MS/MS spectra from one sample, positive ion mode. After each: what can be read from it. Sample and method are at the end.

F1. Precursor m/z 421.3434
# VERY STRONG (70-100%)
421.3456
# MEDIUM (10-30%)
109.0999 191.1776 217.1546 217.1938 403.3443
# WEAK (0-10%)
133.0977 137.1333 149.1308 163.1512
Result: Ion formula C30H45O+; adduct and structure open. Observed at 814 s.

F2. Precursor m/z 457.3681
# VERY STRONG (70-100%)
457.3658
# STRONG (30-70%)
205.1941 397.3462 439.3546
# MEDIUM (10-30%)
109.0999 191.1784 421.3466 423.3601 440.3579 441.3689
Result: Neutral losses: 2 H2O to 421.3466, C2H4O2 to 397.3462. Small ions: 109.0999 C8H13+. Observed at 816 s.

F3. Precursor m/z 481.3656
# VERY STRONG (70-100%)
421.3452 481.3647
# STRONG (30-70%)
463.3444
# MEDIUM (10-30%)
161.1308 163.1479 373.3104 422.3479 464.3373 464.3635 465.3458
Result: Tentative composition C32H49O3+. This ion alone may not settle the call. Observed at 815 s.
Peak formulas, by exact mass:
161.1308: C12H17+
163.1479: C12H19+
421.3452: C30H45O+
464.3635: C32H48O2+•
481.3647: precursor

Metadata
Organism or sample type: Euphorbia abdelkuri
Mass spectrometer: maXis
Sample metadata: method: LC-MS/MS reverse phase C18, ESI positive, qTOF maXis II; extract: ethyl acetate then acetonitrile; setting: botanical garden greenhouse; material: whole plant, pooled specimens
Project: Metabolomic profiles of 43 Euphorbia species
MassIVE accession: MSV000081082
